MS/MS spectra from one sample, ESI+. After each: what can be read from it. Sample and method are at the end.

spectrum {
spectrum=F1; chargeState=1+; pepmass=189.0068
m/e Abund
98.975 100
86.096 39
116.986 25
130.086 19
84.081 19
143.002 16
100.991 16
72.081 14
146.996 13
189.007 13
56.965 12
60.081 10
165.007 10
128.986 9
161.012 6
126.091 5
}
No formula scored well. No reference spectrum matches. The spectrum may be mixed. Eluted at 0.4 min. Energy setting: 30.

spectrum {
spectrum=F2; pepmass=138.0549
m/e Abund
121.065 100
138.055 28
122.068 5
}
Ion formula probably C7H8NO2+. Much of the strong signal is not assigned to this ion. The spectrum may be mixed. Eluted at 0.4 min. Energy setting: 30.

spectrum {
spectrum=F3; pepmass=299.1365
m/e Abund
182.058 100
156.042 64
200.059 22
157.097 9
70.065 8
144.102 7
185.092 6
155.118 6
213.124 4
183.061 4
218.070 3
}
By mass alone: 157.097 C7H13N2O2+, 155.118 C8H15N2O+, 144.102 C7H14NO2+, 70.065 C4H8N+. Candidate ion formulas, none certain: C10H24N2O6P+ 0.39. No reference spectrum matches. Eluted at 0.4 min. Energy setting: 30.

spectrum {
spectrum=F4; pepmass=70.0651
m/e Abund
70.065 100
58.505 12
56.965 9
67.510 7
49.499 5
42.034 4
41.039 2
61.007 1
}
Ion formula probably C4H8N+. Possibly formed in the source. The spectrum may be mixed. Eluted at 0.4 min. Energy setting: 30.

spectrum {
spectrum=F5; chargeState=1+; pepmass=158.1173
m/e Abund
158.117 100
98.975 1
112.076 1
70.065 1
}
The ion is C8H16NO2+. Confidence 0.90. Eluted at 0.4 min. Energy setting: 30.
Chance of each structure for C8H15NO2 [M+H]+: 2-ethoxy-2,3,3a,4,5,6-hexahydropyrrolo[1,2-b][1,2]oxazole, CCOC1CC2CCCN2O1: 0.07; 1-(2-ethoxypyrrolidin-1-yl)ethanone, CCOC1CCCN1C(C)=O: 0.05; 7-ethoxy-1-azabicyclo[3.2.0]heptan-7-ol, CCOC1(O)CC2CCCN21: 0.03; not listed: 0.85
Annotated peaks: 158.117 = C8H16NO2+ precursor; 112.076 = C6H10NO+ (loss of C2H6O); 70.065 = C4H8N+ (loss of C4H8O2)

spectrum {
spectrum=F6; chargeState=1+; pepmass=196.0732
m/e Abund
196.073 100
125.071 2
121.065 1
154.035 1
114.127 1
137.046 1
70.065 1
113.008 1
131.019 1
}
Ion formula probably C8H15KNO2+. This ion alone may not settle the call. Eluted at 0.4 min. Energy setting: 30.

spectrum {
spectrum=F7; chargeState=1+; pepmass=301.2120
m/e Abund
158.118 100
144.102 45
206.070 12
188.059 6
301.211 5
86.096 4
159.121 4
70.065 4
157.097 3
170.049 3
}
Ion formula probably C15H29N2O4+. Confidence 0.51. Eluted at 0.4 min. Energy setting: 30.
Annotated peaks: 301.211 = C15H29N2O4+ precursor; 158.118 = C8H16NO2+; 144.102 = C7H14NO2+

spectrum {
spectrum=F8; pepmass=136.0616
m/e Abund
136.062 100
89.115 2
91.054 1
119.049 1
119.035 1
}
Ion formula probably C5H6N5+. Eluted at 0.4 min. Energy setting: 30.

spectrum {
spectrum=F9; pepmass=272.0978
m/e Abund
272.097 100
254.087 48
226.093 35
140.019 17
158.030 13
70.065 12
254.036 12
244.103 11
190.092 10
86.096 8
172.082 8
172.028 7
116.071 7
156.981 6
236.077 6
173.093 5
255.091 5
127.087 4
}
Precursor loses H2O to 254.087, CO to 244.103, 2 H2O to 236.077, CH2O2 to 226.093. By mass alone: 70.065 C4H8N+. Possible markers: 70.065 (proline immonium). No formula scored well. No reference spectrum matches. Eluted at 0.4 min. Energy setting: 30.

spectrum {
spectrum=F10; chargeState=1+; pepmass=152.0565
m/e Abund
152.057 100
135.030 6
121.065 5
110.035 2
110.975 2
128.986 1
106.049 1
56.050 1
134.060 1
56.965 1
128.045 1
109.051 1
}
The ion is C5H6N5O+. Eluted at 0.5 min. Energy setting: 30.

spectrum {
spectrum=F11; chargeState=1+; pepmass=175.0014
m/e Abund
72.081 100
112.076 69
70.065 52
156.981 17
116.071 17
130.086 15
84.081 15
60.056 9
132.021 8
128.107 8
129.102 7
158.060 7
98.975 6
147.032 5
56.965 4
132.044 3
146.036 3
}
No formula scored well. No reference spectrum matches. The spectrum may be mixed. Eluted at 0.5 min. Energy setting: 30.

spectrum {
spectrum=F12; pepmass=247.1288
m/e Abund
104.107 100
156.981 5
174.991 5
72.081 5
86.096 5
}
C10H19N2O5+; most likely C10H18N2O5 as [M+H]+. No structure assigned. Class: Carboxylic acids and derivatives. Confidence 0.73. The spectrum may be mixed. Eluted at 0.5 min. Energy setting: 30.
Annotated peaks: 104.107 = C5H14NO+; 86.096 = C5H12N+; 72.081 = C4H10N+

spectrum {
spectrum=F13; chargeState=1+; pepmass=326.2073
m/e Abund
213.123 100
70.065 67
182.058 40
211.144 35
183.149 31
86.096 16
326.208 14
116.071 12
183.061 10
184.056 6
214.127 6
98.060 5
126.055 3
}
Tentatively Ile-Pro-Pro, CCC(C)C(N)C(=O)N1CCCC1C(=O)N1CCCC1C(=O)O or a related isomer (C16H27N3O4, [M+H]+). Class: Polypeptides. Confidence 0.51. Eluted at 0.5 min. Energy setting: 30.
Chance of each structure for C16H27N3O4 [M+H]+: Leu-Pro-Pro, CC(C)CC(N)C(=O)N1CCCC1C(=O)N1CCCC1C(=O)O: 0.24; Ile-Pro-Pro, CCC(C)C(N)C(=O)N1CCCC1C(=O)N1CCCC1C(=O)O: 0.23; not listed: 0.53
Annotated peaks: 326.208 = C16H28N3O4+ precursor; 213.123 = C10H17N2O3+; 211.144 = C11H19N2O2+; 183.149 = C10H19N2O+; 182.058 = C9H10O4+•; 116.071 = C5H10NO2+; 98.060 = C5H8NO+; 86.096 = C5H12N+; 70.065 = C4H8N+

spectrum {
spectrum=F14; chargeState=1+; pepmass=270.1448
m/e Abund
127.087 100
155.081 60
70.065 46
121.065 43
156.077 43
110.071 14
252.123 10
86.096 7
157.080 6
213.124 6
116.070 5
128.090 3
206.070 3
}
Tentatively Gly-Pro-Pro, NCC(=O)N1CCCC1C(=O)N1CCCC1C(=O)O or a related isomer (C12H19N3O4, [M+H]+). Confidence 0.64. Eluted at 0.5 min. Energy setting: 30.
Chance of each structure for C12H19N3O4 [M+H]+: Gly-Pro-Pro, NCC(=O)N1CCCC1C(=O)N1CCCC1C(=O)O: 0.64; not listed: 0.36
Annotated peaks: 213.124 = C10H17N2O3+ (loss of C2H3NO); 156.077 = C6H10N3O2+; 155.081 = C7H11N2O2+; 127.087 = C6H11N2O+; 121.065 = C8H9O+; 116.070 = C5H10NO2+; 110.071 = C5H8N3+; 86.096 = C5H12N+; 70.065 = C4H8N+

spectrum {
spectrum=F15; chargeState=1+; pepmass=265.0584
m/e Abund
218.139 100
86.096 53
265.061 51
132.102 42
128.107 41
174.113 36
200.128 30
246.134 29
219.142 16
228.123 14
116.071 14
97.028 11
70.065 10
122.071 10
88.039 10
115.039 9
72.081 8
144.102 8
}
By mass alone: 144.102 C7H14NO2+, 132.102 C6H14NO2+, 128.107 C7H14NO+, 122.071 C6H8N3+, 116.071 C5H10NO2+, 115.039 C5H7O3+, 97.028 C5H5O2+, 88.039 C3H6NO2+, 86.096 C5H12N+, 72.081 C4H10N+, 70.065 C4H8N+. Possible markers: 86.096 (leucine or isoleucine immonium). No formula scored well. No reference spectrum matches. Eluted at 0.5 min. Energy setting: 30.

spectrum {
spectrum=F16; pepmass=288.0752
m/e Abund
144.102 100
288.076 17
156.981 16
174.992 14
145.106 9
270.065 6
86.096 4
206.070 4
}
Candidate ion formulas, none certain: C8H20NO6P2+ 0.54. Top candidate: [M+H]+ of C8H19NO6P2. Assuming C8H20NO6P2+: main product ions: 270.065 C8H18NO5P2+, 174.992 C2H9O5P2+, 156.981 C2H7O4P2+, 144.102 C7H14NO2+, 86.096 C5H12N+. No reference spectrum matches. Eluted at 0.5 min. Energy setting: 30.

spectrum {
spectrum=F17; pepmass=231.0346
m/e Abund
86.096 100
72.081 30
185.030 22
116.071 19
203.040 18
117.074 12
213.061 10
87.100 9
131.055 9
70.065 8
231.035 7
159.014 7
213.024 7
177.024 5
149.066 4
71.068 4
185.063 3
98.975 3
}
No formula scored well. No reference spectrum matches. The spectrum may be mixed. Eluted at 0.5 min. Energy setting: 30.

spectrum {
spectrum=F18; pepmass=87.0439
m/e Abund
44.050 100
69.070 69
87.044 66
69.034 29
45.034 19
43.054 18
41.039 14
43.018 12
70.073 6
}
C4H7O2+; most likely C4H6O2 as [M+H]+. No structure assigned. Eluted at 0.5 min. Energy setting: 30.

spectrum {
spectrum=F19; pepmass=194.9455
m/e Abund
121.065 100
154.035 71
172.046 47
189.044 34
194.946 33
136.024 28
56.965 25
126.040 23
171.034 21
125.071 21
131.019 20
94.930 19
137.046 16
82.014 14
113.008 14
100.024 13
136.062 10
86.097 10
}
No formula scored well. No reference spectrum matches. Eluted at 0.5 min. Energy setting: 30.

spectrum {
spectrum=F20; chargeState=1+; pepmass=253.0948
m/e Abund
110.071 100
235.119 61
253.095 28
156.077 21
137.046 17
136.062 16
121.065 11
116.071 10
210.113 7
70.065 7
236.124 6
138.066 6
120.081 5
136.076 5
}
The ion is C10H18KN2O3+. This ion alone may not settle the call. Eluted at 0.5 min. Energy setting: 30.

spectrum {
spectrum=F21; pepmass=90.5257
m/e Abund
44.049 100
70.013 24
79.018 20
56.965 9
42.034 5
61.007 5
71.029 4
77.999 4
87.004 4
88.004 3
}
No formula scored well. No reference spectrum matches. The spectrum may be mixed. Eluted at 0.5 min. Energy setting: 30.

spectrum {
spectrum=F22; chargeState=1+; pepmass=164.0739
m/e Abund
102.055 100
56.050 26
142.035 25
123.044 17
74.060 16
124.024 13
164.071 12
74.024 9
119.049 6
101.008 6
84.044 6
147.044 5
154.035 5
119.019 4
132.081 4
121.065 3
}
[M]+ of C6H14NO2S, probably S-methylmethionine, C[S+](C)CCC(N)C(=O)O. Confidence 0.79. Eluted at 0.5 min. Energy setting: 30.
Chance of each structure for C6H14NO2S [M]+: S-methylmethionine, C[S+](C)CCC(N)C(=O)O: 0.79; not listed: 0.21
Annotated peaks: 102.055 = C4H8NO2+ (piece *CCC(N)C(=O)O); 84.044 = C4H6NO+ (loss of C2H8OS); 74.060 = C3H8NO+ (loss of C3H6OS); 74.024 = C2H4NO2+ (loss of C4H10S); 56.050 = C3H6N+

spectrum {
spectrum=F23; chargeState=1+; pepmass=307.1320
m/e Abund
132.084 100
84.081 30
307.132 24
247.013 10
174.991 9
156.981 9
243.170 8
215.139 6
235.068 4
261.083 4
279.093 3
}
Candidate ion formulas, none certain: C12H23N2O5S+ 0.59. Top candidate: [M+H]+ of C12H22N2O5S. Assuming C12H23N2O5S+: main product ions: 243.170 C12H23N2O3+, 215.139 C10H19N2O3+, 132.084 C6H14NS+, 84.081 C5H10N+. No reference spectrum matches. Eluted at 0.5 min. Energy setting: 30.

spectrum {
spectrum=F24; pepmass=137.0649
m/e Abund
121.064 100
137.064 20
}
Ion formula probably C5H6N5+. What was isolated is the M+1 isotope of that ion. Eluted at 0.5 min. Energy setting: 30.

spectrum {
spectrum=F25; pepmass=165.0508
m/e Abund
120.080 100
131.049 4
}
Likely magnesium adduct ion: MgC6H9N2O2+. This scan alone may not settle the call. Confidence 0.92. Eluted at 0.5 min. Energy setting: 30.

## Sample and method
Organism: Medicago sativa (alfalfa silage)
Mass spectrometer: Thermo Orbitrap Exploris 120
Study design: Alfalfa silage was prepared with or without a Lactiplantibacillus plantarum BX62 inoculant and analysed by untargeted metabolomics. The study asks whether inoculation changes silage flavonoid content, which is linked to higher milk fat in goats fed the silage.
Run details: treatment: no inoculation (water spray control); method: positive mode; material: alfalfa silage; sample source: CK Silage; factor: No inoculation
Data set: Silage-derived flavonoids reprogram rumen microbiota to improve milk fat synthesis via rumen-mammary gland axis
